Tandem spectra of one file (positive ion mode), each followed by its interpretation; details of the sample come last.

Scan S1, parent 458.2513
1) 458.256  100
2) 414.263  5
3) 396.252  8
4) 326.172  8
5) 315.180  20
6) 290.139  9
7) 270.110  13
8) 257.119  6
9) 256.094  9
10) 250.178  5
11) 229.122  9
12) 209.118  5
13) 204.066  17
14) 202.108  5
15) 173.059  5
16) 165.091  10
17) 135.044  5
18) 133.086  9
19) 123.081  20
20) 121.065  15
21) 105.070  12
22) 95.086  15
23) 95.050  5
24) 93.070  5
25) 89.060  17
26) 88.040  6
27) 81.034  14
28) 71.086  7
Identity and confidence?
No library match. Candidate ion formulas, none certain: C19H41NO9P+ (score 0.19, explains 88%). Fragments with one fitting formula: 123.081 C8H11O+, 121.065 C8H9O+, 95.086 C7H11+, 89.060 C4H9O2+, 81.034 C5H5O+. RT = 772 s

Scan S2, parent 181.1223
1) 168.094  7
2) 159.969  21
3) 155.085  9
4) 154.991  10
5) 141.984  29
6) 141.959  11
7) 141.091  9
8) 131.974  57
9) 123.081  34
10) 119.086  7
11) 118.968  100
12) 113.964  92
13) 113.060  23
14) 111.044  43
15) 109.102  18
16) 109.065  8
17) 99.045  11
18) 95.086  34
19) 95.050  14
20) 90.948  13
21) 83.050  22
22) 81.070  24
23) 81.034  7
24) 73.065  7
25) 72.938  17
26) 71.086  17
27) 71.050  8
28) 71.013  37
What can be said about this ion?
Ion formula C11H17O2+; adduct and structure open. Some main peaks are unassigned, so the spectrum may be mixed. RT = 773 s

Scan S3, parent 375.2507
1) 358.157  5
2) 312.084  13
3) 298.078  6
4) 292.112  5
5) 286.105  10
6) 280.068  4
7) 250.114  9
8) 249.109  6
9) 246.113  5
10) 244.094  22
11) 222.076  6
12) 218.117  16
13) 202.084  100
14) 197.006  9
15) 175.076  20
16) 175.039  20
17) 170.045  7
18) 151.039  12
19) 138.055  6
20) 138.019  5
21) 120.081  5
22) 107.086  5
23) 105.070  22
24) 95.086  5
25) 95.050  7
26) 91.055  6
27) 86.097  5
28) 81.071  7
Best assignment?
Ion formula C21H36NaO4+; adduct and structure open. Another ion of the same compound would help confirm this. Some main peaks are unassigned, so the spectrum may be mixed. RT = 778 s

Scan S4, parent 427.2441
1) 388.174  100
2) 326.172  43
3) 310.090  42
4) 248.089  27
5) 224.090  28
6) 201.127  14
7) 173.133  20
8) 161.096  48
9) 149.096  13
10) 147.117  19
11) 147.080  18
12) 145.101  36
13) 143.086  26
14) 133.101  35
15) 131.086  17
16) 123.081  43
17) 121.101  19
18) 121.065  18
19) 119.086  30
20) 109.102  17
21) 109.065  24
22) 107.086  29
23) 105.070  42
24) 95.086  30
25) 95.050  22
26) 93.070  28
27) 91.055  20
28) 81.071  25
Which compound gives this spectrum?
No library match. No confident formula. Fragments with one fitting formula: 145.101 C11H13+, 133.101 C10H13+, 123.081 C8H11O+, 105.070 C8H9+, 95.086 C7H11+. RT = 781 s

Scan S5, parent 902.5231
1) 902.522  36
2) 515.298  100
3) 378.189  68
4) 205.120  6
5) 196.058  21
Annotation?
Ion C47H77NNaO14+, likely [M+Na]+ of C47H77NO14; structure open. (p = 0.76). RT = 787 s

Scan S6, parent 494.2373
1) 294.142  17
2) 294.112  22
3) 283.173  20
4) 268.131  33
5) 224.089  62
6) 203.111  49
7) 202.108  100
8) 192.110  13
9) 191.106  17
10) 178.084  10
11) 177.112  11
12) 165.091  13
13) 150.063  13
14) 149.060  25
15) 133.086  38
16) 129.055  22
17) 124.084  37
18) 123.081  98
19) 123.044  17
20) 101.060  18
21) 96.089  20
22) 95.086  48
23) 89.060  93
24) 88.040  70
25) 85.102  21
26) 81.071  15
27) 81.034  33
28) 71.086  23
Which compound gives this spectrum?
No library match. No confident formula. Fragments with one fitting formula: 133.086 C6H13O3+, 123.081 C8H11O+, 95.086 C7H11+, 89.060 C4H9O2+, 88.040 C3H6NO2+. RT = 802 s

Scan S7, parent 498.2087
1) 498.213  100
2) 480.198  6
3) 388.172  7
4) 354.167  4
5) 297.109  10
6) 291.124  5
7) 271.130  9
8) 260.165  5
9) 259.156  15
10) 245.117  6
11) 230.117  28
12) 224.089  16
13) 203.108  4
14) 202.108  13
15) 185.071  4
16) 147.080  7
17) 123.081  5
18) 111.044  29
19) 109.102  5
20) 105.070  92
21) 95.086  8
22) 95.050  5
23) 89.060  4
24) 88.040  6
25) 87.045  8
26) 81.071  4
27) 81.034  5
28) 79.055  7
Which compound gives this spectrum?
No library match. Candidate ion formulas, none certain: C22H32N3O10+ (score 0.75, explains 94%). Top candidate: [M+H]+ of C22H31N3O10. Fragments with one fitting formula: 111.044 C6H7O2+, 105.070 C8H9+, 95.086 C7H11+, 87.045 C4H7O2+, 79.055 C6H7+. RT = 805 s

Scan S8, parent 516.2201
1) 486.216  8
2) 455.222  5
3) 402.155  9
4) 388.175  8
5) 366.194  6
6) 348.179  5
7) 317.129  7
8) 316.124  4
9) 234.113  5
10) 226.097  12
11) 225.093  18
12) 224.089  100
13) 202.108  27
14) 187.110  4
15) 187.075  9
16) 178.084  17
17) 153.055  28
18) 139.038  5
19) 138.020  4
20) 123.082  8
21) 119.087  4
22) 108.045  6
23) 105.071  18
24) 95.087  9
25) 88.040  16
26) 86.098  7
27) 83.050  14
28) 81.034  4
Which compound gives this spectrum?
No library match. No confident formula. Fragments with one fitting formula: 153.055 C8H9O3+, 105.071 C8H9+, 88.040 C3H6NO2+, 83.050 C5H7O+. RT = 806 s

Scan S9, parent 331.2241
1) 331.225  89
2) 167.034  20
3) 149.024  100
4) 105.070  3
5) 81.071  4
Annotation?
Best ion formula, uncertain: C19H32NaO3+. RT = 807 s

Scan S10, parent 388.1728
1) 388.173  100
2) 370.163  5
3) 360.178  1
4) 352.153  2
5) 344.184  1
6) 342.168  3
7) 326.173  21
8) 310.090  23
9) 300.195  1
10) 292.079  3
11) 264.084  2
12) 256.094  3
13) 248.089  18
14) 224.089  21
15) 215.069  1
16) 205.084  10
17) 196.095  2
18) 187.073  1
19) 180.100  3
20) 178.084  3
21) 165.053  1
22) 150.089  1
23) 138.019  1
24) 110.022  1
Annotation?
Ion C19H27NNaO6+, likely [M+Na]+ of C19H27NO6; structure open. (p = 0.94). RT = 807 s.
Possible structures for C19H27NO6 [M+Na]+ (probability): Harzianic acid, CCCC=CC=CC(O)=C1C(=O)C(CC(O)(C(=O)O)C(C)C)N(C)C1=O, p=0.44; CCCC=CC=CC(O)=C1C(=O)NC(CC(O)(C(=O)O)C(C)CC)C1=O (in silico), p=0.03; not listed, p=0.53

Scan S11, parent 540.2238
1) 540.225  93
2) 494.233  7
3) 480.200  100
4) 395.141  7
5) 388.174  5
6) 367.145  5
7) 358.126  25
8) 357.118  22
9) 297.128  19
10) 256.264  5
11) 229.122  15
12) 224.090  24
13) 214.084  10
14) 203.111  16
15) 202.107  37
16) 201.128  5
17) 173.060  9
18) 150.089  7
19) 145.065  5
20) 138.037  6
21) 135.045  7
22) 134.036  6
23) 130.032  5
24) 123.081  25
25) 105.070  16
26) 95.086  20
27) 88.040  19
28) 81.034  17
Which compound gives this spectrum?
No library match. No confident formula. Fragments with one fitting formula: 123.081 C8H11O+, 105.070 C8H9+, 95.086 C7H11+, 88.040 C3H6NO2+, 81.034 C5H5O+. RT = 809 s

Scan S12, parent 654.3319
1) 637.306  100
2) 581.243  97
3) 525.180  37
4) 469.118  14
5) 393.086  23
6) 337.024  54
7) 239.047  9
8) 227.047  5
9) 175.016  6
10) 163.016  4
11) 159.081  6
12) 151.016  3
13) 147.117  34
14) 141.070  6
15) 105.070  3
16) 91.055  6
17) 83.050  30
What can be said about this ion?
[M+NH4]+ of C33H50O8P2; best candidate, uncertain: CC(C)(C)c1ccc(OP2(=O)OCC3(CO2)COP(=O)(Oc2ccc(C(C)(C)C)cc2C(C)(C)C)OC3)c(C(C)(C)C)c1. Likely class: Organic phosphoric acids and derivatives. (p = 0.65). RT = 813 s.
Possible structures for C33H50O8P2 [M+NH4]+ (probability): CC(C)(C)c1ccc(OP2(=O)OCC3(CO2)COP(=O)(Oc2ccc(C(C)(C)C)cc2C(C)(C)C)OC3)c(C(C)(C)C)c1, p=0.65; not listed, p=0.35

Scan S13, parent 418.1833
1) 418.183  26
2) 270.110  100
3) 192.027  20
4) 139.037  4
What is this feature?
Ion C20H29NNaO7+, likely [M+Na]+ of C20H29NO7; structure open. (p = 0.90). RT = 816 s

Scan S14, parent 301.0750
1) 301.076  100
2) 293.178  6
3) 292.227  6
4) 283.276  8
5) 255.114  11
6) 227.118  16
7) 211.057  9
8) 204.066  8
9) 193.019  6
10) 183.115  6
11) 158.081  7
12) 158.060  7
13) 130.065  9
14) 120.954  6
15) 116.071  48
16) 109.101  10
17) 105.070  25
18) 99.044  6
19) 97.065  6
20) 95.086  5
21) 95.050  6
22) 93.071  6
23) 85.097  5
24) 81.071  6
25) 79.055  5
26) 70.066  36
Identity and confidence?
Best ion formula, uncertain: C14H13N4O2S+. This scan alone may not settle the call. RT = 816 s

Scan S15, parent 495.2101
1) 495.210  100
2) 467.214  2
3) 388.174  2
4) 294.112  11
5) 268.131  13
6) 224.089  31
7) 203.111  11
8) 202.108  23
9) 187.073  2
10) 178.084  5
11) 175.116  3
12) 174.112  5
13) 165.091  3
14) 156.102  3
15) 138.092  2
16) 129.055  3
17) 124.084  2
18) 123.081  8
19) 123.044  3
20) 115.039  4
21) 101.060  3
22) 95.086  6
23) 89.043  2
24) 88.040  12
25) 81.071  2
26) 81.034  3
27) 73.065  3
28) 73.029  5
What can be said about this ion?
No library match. Candidate ion formulas, none certain: C25H32N2NaO7+ (score 0.12, explains 91%). Fragments with one fitting formula: 174.112 C8H16NO3+, 123.081 C8H11O+, 95.086 C7H11+, 88.040 C3H6NO2+, 73.029 C3H5O2+. RT = 824 s

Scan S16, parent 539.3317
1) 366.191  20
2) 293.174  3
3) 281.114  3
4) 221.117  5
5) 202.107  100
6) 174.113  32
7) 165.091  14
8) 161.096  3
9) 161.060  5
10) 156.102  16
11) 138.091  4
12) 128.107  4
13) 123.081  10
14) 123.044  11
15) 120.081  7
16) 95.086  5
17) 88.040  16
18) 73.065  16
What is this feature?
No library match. Candidate ion formulas, none certain: C28H47N2O8+ (score 0.12, explains 95%). Fragments with one fitting formula: 174.113 C8H16NO3+, 156.102 C8H14NO2+, 123.044 C7H7O2+, 88.040 C3H6NO2+, 73.065 C4H9O+. RT = 827 s

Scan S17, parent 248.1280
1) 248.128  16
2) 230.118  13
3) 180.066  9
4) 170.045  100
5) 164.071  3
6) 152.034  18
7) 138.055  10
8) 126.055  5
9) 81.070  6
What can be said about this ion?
Ion formula C14H18NO3+; adduct and structure open. Some main peaks are unassigned, so the spectrum may be mixed. RT = 838 s

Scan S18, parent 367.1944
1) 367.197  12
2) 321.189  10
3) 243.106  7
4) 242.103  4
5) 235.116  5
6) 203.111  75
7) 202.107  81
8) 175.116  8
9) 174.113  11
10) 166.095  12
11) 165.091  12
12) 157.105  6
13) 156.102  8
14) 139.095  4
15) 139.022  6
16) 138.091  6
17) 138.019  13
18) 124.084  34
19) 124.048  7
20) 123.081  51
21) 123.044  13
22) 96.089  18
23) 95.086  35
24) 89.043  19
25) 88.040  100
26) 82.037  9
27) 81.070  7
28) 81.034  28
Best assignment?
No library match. No confident formula. Losses from the precursor: CH2O2 to 321.189. Fragments with one fitting formula: 123.081 C8H11O+, 123.044 C7H7O2+, 95.086 C7H11+, 88.040 C3H6NO2+, 81.034 C5H5O+. RT = 841 s

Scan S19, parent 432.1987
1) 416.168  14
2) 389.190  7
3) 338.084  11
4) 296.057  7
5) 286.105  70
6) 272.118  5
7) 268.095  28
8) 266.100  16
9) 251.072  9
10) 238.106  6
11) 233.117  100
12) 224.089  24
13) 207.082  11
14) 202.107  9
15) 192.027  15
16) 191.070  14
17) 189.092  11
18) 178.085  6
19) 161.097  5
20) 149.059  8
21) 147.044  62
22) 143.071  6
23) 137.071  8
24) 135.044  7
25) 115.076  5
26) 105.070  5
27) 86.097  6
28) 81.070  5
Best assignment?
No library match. Candidate ion formulas, none certain: C19H34N3O4S2+ (score 0.21, explains 82%). Fragments with one fitting formula: 143.071 C7H11O3+, 137.071 C7H9N2O+, 115.076 C6H11O2+, 105.070 C8H9+, 86.097 C5H12N+. RT = 844 s

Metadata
Study organism: Streptomyces
Mass spectrometer: Q Exactive
Genotype: wild type
Extract: methanol
Dataset: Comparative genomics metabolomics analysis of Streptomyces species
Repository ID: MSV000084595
